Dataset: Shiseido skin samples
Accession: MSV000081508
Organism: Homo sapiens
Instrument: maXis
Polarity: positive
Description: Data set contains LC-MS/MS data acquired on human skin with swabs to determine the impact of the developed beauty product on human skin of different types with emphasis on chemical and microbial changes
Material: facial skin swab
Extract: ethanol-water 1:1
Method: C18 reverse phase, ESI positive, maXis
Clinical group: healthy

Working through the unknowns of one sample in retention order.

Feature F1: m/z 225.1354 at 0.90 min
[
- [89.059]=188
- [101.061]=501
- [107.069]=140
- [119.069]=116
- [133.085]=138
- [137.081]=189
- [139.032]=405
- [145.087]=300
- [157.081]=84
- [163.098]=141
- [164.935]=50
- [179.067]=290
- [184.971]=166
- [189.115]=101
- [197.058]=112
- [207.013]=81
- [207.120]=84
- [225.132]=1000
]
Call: Ion formula probably C9H21O6+. This spectrum alone may not be enough to confirm it.
Assigned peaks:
  89.059 C4H9O2+
  101.061 C5H9O2+
  107.069 C4H11O3+
  119.069 C5H11O3+
  133.085 C6H13O3+
  137.081 C5H13O4+
  145.087 C7H13O3+
  163.098 C7H15O4+
  225.132 C9H21O6+ (precursor)
Ranked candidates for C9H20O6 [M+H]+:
  3-[2-[2-(2-hydroxyethoxy)ethoxy]ethoxy]propane-1,2-diol, OCCOCCOCCOCC(O)CO, p=0.12
  OCCOCCOCC(O)COCCO, p=0.05
  not listed, p=0.83

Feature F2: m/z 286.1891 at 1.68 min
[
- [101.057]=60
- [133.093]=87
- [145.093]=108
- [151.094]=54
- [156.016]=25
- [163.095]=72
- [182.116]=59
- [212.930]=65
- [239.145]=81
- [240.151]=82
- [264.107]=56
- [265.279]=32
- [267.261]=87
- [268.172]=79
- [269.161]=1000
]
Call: Ion formula probably C11H28NO7+. A better scan would help confirm this.
Assigned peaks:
  182.116 C10H16NO2+
  269.161 C11H25O7+
Ranked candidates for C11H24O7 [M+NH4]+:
  1,3-bis[2-(2-hydroxyethoxy)ethoxy]propan-2-ol, OCCOCCOCC(O)COCCOCCO, p=0.14
  OCCOCC(CO)(COCCO)COCCO, p=0.05
  COCC(O)COCC(O)COCC(O)COC, p=0.03
  not listed, p=0.78

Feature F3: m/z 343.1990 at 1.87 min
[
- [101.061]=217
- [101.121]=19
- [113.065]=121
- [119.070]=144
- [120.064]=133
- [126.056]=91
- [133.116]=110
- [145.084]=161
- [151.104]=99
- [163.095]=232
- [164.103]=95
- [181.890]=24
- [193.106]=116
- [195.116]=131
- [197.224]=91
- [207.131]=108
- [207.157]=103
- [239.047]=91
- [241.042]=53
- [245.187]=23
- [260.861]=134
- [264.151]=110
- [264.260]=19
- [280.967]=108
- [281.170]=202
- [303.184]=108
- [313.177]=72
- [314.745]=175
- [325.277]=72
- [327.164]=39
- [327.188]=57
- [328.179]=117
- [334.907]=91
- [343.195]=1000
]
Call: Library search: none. No formula scored well. Low-mass fragments fit 120.064 C4H10NO3+, 119.070 C5H11O3+, 101.061 C5H9O2+.

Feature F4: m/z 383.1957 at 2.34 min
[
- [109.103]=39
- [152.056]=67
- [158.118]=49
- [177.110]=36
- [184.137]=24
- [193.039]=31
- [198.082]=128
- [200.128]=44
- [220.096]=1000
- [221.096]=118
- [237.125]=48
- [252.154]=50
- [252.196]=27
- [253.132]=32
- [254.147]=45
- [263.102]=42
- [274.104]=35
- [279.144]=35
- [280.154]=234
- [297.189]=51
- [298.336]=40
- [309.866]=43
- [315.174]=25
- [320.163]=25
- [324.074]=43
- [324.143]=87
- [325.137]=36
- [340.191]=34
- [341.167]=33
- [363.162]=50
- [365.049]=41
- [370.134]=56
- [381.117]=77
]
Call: Ion formula probably C22H27N2O4+.
Assigned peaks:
  158.118 C8H16NO2+
  200.128 C10H18NO3+
  220.096 C12H14NO3+
  221.096 C16H13O+
  263.102 C13H15N2O4+
  280.154 C15H22NO4+
  297.189 C20H25O2+

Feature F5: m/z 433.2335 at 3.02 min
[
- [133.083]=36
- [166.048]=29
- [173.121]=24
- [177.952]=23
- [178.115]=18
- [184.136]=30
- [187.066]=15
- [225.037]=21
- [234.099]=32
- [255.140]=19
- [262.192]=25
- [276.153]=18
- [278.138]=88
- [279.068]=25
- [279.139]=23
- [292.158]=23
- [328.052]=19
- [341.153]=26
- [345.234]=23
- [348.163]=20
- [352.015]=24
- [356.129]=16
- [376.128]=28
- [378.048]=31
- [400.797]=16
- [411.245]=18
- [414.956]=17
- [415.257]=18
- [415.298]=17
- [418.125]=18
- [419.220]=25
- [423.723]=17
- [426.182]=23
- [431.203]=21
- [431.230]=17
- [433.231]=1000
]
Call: The ion is C21H34N2NaO6+. Another ion of the same compound would help confirm this.

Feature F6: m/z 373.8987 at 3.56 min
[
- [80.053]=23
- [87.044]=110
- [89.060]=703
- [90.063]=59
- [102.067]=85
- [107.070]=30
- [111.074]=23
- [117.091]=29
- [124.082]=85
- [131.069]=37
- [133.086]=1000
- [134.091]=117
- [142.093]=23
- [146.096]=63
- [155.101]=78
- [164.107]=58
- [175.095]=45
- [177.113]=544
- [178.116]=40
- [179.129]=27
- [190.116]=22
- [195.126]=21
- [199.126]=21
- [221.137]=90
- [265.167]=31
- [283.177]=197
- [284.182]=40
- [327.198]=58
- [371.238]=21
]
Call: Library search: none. No formula scored well. Low-mass fragments fit 89.060 C4H9O2+, 87.044 C4H7O2+. Commonly read as 89.060 (polyethylene glycol unit), though other structures fit.

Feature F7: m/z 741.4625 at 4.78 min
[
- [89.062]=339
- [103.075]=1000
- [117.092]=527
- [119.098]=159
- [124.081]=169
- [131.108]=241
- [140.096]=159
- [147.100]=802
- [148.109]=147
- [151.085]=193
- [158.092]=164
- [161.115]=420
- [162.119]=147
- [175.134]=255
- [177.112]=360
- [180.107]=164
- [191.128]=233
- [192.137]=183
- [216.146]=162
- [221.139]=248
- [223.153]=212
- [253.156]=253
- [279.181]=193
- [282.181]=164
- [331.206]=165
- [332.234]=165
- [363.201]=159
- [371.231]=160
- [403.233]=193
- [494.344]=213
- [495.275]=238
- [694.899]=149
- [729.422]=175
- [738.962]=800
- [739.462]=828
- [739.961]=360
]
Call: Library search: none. No formula scored well. Low-mass fragments fit 131.108 C7H15O2+.

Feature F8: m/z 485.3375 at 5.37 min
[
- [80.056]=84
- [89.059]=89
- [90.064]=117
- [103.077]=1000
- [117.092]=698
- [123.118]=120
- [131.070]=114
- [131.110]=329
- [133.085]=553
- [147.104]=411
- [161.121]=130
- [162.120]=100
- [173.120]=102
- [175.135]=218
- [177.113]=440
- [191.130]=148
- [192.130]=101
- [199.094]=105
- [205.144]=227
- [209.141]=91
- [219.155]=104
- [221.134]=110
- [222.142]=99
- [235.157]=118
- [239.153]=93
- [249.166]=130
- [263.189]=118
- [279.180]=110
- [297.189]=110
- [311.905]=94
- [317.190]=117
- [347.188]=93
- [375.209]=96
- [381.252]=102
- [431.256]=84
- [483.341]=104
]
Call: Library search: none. Formula candidates: C29H45N2O4+ (87% of fragment height). Low-mass fragments fit 123.118 C9H15+, 89.059 C4H9O2+.

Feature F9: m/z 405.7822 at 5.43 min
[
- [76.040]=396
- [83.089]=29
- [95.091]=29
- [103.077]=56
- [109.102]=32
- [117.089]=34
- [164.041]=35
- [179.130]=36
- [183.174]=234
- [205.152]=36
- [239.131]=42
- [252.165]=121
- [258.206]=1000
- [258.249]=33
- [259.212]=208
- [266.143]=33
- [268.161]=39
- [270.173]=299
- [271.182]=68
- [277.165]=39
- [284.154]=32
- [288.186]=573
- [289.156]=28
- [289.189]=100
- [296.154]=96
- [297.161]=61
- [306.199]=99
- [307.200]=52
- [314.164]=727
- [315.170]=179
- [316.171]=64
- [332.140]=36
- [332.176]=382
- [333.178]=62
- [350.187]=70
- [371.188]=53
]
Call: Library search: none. No formula scored well. Low-mass fragments fit 103.077 C5H11O2+, 76.040 C2H6NO2+.

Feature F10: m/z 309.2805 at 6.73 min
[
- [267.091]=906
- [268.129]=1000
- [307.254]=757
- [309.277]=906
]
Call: Ion formula probably C20H37O2+. May be an in-source fragment.

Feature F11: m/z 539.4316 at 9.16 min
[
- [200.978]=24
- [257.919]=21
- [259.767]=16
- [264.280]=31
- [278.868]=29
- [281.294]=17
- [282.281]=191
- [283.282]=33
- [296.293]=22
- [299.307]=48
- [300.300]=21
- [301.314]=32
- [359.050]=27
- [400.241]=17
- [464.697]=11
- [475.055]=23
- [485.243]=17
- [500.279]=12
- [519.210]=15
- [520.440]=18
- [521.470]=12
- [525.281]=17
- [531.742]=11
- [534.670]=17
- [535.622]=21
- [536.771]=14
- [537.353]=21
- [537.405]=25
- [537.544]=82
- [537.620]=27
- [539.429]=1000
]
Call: Ion formula probably C32H59O6+. This spectrum alone may not be enough to confirm it.

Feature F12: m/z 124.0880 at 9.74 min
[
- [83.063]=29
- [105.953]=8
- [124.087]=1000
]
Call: The ion is C6H10N3+. A better scan would help confirm this.

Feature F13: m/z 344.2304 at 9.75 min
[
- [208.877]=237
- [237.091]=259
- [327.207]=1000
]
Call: Ion formula probably C20H30N3O2+.
Assigned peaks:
  327.207 C20H27N2O2+
